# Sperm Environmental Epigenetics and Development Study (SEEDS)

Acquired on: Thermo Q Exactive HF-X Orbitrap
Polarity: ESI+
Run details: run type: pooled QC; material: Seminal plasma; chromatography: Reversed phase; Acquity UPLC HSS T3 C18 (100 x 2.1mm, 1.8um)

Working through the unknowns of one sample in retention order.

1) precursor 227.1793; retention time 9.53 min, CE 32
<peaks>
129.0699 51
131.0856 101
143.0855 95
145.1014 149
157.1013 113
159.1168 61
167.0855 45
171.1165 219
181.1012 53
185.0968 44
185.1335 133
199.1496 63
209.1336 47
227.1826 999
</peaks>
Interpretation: Losses from the precursor: C3H6 to 185.1335, C4H8 to 171.1165, C5H8 to 159.1168. By mass alone: 171.1165 C13H15+, 159.1168 C12H15+, 157.1013 C12H13+, 145.1014 C11H13+, 143.0855 C11H11+, 131.0856 C10H11+, 129.0699 C10H9+.

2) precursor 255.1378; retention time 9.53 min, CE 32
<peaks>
129.0702 689 <C10H9+ (C7H10O2 lost)>
143.0855 377 <C11H11+ (C6H8O2 lost)>
145.1016 318 <C11H13+ (C6H6O2 lost)>
155.0858 385 <C12H11+ (C5H8O2 lost)>
157.1015 387 <C12H13+ (C5H6O2 lost)>
169.1006 332 <C13H13+ (C4H6O2 lost)>
171.0809 324 <C12H11O+ (C5H8O lost)>
171.1174 688 <C13H15+ (C4H4O2 lost)>
181.1014 475 <C14H13+ (C3H6O2 lost)>
195.1172 714 <C15H15+ (C2H4O2 lost)>
197.1326 446 <C15H17+ (C2H2O2 lost)>
209.1329 359 <C16H17+ (CH2O2 lost)>
211.1486 331 <C16H19+ (CO2 lost)>
237.1649 999
</peaks>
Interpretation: Tentative composition C17H19O2+. (p = 0.81) The spectrum may be mixed.

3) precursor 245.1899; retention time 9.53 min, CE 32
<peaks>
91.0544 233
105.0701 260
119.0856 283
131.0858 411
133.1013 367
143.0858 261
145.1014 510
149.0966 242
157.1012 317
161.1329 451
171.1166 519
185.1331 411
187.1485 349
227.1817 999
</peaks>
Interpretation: By mass alone: 171.1166 C13H15+, 161.1329 C12H17+, 157.1012 C12H13+, 149.0966 C10H13O+, 145.1014 C11H13+, 143.0858 C11H11+, 133.1013 C10H13+, 131.0858 C10H11+, 119.0856 C9H11+, 105.0701 C8H9+, 91.0544 C7H7+. Often a marker: 91.0544 (benzyl or tropylium); isomers are possible.

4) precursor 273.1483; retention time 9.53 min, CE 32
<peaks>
95.0855 291 <C7H11+ (C10H10O3 lost)>
105.0701 318 <C8H9+ (C9H12O3 lost)>
129.0700 616 <C10H9+ (C7H12O3 lost)>
131.0857 761 <C10H11+ (C7H10O3 lost)>
143.0859 394 <C11H11+ (C6H10O3 lost)>
145.1013 735 <C11H13+ (C6H8O3 lost)>
155.0857 620 <C12H11+ (C5H10O3 lost)>
157.1010 387 <C12H13+ (C5H8O3 lost)>
169.1009 285 <C13H13+ (C4H8O3 lost)>
171.1182 645
181.1010 360 <C14H13+ (C3H8O3 lost)>
195.1170 305 <C15H15+ (C2H6O3 lost)>
237.1692 405
255.1800 999
</peaks>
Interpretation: Tentative composition C17H21O3+. Another ion of the same compound would help confirm this. (p = 0.81) The spectrum may be mixed.

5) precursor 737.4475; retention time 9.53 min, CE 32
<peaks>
81.0702 102 <C6H9+>
85.0651 97 <C5H9O+>
95.0862 150 <C7H11+>
131.0863 112 <C10H11+>
187.1116 86 <C13H15O+>
207.1024 91 <C12H15O3+>
213.1273 130 <C15H17O+>
231.1389 104 <C15H19O2+>
279.1750 215 <C20H23O+>
297.1847 610 <C20H25O2+>
315.1951 999 <C20H27O3+>
333.2061 745 <C20H29O4+>
351.2176 217 <C20H31O5+>
387.1241 116 <C24H19O5+>
</peaks>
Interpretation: Tentative composition C40H65O12+. (p = 0.78)

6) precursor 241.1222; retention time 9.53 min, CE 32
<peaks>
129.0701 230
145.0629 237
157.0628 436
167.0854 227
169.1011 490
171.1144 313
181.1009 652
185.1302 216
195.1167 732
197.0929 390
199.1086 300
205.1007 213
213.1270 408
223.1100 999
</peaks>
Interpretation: Losses from the precursor: CO to 213.1270, 2 H2O to 205.1007, CH2O2 to 195.1167, C2H4O2 to 181.1009. By mass alone: 169.1011 C13H13+, 129.0701 C10H9+.

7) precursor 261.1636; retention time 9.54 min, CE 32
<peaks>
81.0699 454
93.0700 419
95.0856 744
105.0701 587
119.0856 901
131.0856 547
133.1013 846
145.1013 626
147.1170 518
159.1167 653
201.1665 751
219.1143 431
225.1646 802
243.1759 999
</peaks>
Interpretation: The ion at 131.0856 would be the monomer if this is a proton-bound dimer. By mass alone: 131.0856 C10H11+, 105.0701 C8H9+, 95.0856 C7H11+, 81.0699 C6H9+. The spectrum may be mixed.

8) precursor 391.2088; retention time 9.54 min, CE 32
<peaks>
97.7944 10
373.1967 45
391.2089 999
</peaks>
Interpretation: Tentative composition C20H32NaO6+. A better scan would help confirm this.

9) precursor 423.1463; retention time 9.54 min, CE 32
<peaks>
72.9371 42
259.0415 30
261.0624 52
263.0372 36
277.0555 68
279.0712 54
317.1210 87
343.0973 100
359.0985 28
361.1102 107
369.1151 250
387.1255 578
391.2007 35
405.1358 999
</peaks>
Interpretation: Tentative formulas, best first: C19H21F2N4O5+, score 0.10. Losses from the precursor: H2O to 405.1358, 2 H2O to 387.1255, 3 H2O to 369.1151.

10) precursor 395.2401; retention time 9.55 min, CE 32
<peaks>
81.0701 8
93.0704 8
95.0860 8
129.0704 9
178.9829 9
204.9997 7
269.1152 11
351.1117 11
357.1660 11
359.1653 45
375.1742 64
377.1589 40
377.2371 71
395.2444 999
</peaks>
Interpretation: By mass alone: 129.0704 C10H9+, 95.0860 C7H11+, 93.0704 C7H9+, 81.0701 C6H9+.

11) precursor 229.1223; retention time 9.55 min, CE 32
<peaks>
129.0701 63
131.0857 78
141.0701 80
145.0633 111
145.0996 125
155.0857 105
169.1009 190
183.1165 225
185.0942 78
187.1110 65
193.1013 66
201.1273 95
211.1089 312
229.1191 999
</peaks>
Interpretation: Losses from the precursor: CO to 201.1273, 2 H2O to 193.1013, CH2O2 to 183.1165, C2H4O2 to 169.1009. By mass alone: 169.1009 C13H13+, 155.0857 C12H11+, 141.0701 C11H9+, 131.0857 C10H11+, 129.0701 C10H9+.

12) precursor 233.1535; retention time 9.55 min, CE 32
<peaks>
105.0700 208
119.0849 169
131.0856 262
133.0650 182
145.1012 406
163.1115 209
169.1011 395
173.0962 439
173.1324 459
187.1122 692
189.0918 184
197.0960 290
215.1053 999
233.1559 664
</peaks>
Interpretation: Losses from the precursor: C2H6O to 187.1122, C2H4O2 to 173.1324. By mass alone: 173.1324 C13H17+, 163.1115 C11H15O+, 145.1012 C11H13+, 131.0856 C10H11+, 105.0700 C8H9+. The spectrum may be mixed.

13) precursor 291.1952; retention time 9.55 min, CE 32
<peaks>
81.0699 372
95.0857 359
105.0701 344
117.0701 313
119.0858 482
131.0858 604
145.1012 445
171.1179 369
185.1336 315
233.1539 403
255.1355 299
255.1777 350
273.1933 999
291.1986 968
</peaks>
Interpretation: By mass alone: 145.1012 C11H13+, 131.0858 C10H11+, 119.0858 C9H11+, 117.0701 C9H9+, 105.0701 C8H9+, 95.0857 C7H11+, 81.0699 C6H9+.

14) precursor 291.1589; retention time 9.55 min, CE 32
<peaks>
81.0699 313 <C6H9+>
95.0860 362 <C7H11+ (C10H12O4 lost)>
105.0702 342 <C8H9+ (C9H14O4 lost)>
117.0701 292 <C9H9+ (C8H14O4 lost)>
119.0856 325 <C9H11+ (C8H12O4 lost)>
131.0858 571 <C10H11+ (C7H12O4 lost)>
143.0857 298 <C11H11+ (C6H12O4 lost)>
145.1016 424 <C11H13+ (C6H10O4 lost)>
157.1015 285 <C12H13+ (C5H10O4 lost)>
159.1169 289 <C12H15+ (C5H8O4 lost)>
171.1169 328 <C13H15+ (C4H8O4 lost)>
233.1539 389 <C15H21O2+ (C2H2O2 lost)>
255.1356 340
273.1933 999
</peaks>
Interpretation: Tentative composition C17H23O4+. A better scan would help confirm this. (p = 0.82) The spectrum may be mixed.

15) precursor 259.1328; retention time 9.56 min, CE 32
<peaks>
129.0701 138 <C10H9+ (C6H10O3 lost)>
131.0858 181 <C10H11+ (C6H8O3 lost)>
143.0854 153 <C11H11+ (C5H8O3 lost)>
145.0647 215 <C10H9O+ (C6H10O2 lost)>
145.1015 142 <C11H13+ (C5H6O3 lost)>
157.1004 140 <C12H13+ (C4H6O3 lost)>
171.1170 193 <C13H15+ (C3H4O3 lost)>
187.1114 143 <C13H15O+ (C3H4O2 lost)>
195.1162 136 <C15H15+ (CH2O2 + H2O lost)>
199.1120 259 <C14H15O+ (C2H4O2 lost)>
213.1273 254 <C15H17O+ (CH2O2 lost)>
223.1095 264
241.1186 521
259.1346 999 <precursor>
</peaks>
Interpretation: Ion formula C16H19O3+; adduct and structure open. (p = 1.00)
